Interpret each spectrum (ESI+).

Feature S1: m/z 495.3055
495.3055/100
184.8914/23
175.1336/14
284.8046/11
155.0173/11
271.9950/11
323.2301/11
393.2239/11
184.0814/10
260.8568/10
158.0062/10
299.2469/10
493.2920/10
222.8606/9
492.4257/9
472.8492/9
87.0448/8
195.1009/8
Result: Tentative composition C29H44NaO5+. Another ion of the same compound would help confirm this. Eluted at 495 s.

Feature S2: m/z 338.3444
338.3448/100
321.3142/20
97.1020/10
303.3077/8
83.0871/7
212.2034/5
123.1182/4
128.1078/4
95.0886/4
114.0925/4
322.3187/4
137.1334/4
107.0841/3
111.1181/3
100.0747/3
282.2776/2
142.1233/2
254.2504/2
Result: Losses from the precursor: H2O + NH3 to 303.3077. A weak lead: FA 22:1 amide, C22H43NO, [M+H]+. Eluted at 496 s.

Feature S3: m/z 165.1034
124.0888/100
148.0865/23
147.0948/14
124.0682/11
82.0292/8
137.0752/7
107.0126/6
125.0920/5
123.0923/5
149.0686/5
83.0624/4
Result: Low-mass fragments fit 82.0292 C4H4NO+. Ranked ion formulas (unconfirmed): C9H13N2O+ (score 0.52, explains 39%). If right, neutral C9H12N2O, [M+H]+. Eluted at 499 s.

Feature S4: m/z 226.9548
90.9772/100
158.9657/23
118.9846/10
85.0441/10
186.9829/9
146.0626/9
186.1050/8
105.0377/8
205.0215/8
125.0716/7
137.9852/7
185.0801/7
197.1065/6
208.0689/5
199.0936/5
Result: Reads as inorganic or metal-containing ion. This scan alone may not settle the call. Eluted at 500 s.

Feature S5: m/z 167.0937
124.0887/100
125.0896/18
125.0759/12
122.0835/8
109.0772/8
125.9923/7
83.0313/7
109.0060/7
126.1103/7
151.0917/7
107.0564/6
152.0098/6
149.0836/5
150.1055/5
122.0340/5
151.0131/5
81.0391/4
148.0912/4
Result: Losses from the precursor: HNCO to 124.0887. Tentative composition C7H11N4O+. This scan alone may not settle the call. Eluted at 501 s.

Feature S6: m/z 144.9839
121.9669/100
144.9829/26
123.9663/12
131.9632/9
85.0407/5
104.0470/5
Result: Reads as inorganic or metal-containing ion. Eluted at 501 s.

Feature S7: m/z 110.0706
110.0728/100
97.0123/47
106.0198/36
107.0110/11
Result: Tentative composition C5H8N3+. This scan alone may not settle the call. Eluted at 506 s.

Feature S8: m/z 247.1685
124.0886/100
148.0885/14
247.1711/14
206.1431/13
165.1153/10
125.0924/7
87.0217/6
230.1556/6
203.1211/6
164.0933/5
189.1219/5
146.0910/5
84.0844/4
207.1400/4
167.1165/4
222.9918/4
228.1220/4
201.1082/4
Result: Tentative composition C12H19N6+. This scan alone may not settle the call. Much of the strong signal is not assigned to this ion. Eluted at 507 s.

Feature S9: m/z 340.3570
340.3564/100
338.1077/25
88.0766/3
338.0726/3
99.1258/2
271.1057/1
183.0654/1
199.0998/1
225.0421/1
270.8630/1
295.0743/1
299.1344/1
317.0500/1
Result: Tentative composition C22H46NO+. This scan alone may not settle the call. Eluted at 509 s.

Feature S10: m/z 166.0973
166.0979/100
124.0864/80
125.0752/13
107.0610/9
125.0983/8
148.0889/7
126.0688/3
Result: Losses from the precursor: C2H2O to 124.0864. Tentative composition C8H12N3O+. This scan alone may not settle the call. Eluted at 511 s.

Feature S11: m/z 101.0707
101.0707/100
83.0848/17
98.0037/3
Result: Tentative composition C4H9N2O+. This scan alone may not settle the call. Eluted at 511 s.

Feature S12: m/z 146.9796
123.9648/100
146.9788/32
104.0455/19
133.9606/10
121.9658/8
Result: Reads as inorganic or metal-containing ion. Eluted at 516 s.

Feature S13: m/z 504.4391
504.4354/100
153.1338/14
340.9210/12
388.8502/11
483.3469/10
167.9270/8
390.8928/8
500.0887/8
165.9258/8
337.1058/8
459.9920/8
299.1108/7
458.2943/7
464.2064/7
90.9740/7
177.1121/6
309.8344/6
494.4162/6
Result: Ion formula C30H59NNaO3+; adduct and structure open. Another ion of the same compound would help confirm this. Eluted at 521 s.

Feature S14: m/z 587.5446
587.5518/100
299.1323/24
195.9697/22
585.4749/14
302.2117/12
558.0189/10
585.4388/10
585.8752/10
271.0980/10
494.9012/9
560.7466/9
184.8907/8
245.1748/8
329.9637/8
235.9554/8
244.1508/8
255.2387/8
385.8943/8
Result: Tentative composition C36H72N2NaO2+. Another ion of the same compound would help confirm this. Eluted at 524 s.

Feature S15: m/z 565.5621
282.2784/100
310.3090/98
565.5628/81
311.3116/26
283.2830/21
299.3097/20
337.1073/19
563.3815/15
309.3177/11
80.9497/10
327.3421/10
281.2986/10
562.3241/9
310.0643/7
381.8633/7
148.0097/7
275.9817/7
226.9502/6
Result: Likely N-[2-(hexadecanoylamino)ethyl]octadecanamide, CCCCCCCCCCCCCCCCCC(=O)NCCNC(=O)CCCCCCCCCCCCCCC or a close isomer (C36H72N2O2, [M+H]+). Likely class: Fatty Acyls. This scan alone may not settle the call. Eluted at 527 s.
Structure candidates for C36H72N2O2 [M+H]+, most likely first: N-[2-(hexadecanoylamino)ethyl]octadecanamide, CCCCCCCCCCCCCCCCCC(=O)NCCNC(=O)CCCCCCCCCCCCCCC (73%); not listed (27%)

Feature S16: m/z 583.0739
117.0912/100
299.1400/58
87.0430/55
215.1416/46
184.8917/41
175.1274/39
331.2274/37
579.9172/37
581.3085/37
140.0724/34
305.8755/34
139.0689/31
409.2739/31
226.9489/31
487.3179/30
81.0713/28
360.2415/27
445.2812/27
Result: Reads as inorganic or metal-containing ion. This scan alone may not settle the call. Eluted at 529 s.

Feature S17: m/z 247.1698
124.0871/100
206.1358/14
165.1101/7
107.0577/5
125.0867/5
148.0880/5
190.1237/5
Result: Tentative composition C16H23O2+. This scan alone may not settle the call. Eluted at 529 s.

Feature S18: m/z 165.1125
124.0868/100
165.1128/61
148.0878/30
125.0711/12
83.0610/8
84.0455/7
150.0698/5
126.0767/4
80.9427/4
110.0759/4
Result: Tentative composition C8H13N4+. This scan alone may not settle the call. Eluted at 531 s.

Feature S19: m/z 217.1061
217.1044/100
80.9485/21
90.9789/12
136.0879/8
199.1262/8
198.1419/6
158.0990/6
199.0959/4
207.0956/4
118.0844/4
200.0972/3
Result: Reads as inorganic or metal-containing ion. This scan alone may not settle the call. Eluted at 536 s.

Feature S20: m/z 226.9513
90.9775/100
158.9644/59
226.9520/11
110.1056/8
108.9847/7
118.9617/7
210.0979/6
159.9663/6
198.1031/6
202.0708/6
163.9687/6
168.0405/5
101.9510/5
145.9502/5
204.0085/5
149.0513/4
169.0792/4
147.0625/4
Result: Reads as inorganic or metal-containing ion. Eluted at 537 s.

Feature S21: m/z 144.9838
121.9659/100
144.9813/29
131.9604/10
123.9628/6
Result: Tentative composition C5H2N2NaS+. This scan alone may not settle the call. Much of the strong signal is not assigned to this ion. Eluted at 537 s.

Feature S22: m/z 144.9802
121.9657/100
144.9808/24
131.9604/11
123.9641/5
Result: Reads as inorganic or metal-containing ion. Eluted at 538 s.

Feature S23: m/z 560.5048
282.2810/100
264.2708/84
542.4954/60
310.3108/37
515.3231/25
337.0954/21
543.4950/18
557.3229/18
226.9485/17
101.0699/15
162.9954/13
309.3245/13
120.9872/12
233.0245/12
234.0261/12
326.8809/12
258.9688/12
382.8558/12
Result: Losses from the precursor: H2O to 542.4954. Likely the lipid Cer 36:4;O2 (C36H65NO3, [M+H]+). Eluted at 541 s.

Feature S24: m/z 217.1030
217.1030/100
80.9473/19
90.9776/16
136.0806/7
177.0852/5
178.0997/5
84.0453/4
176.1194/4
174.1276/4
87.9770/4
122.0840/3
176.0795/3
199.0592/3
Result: Reads as inorganic or metal-containing ion. This scan alone may not settle the call. Eluted at 542 s.

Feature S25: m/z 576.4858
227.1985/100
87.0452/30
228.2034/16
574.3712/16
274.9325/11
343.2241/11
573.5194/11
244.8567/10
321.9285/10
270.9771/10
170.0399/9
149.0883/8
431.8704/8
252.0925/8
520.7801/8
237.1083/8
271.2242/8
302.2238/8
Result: Ion formula C32H66NO7+; adduct and structure open. This scan alone may not settle the call. Eluted at 544 s.

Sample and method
Source: Homo sapiens
Instrument: impact
Sample metadata: extract: ethanol-water (9:1); time: day 2; material: feces; clinical group: healthy; method: C18 reverse phase, ESI positive, Maxis Impact HD
Project: Malawi Legume Study
Tags: Stool, metabolomics
Repository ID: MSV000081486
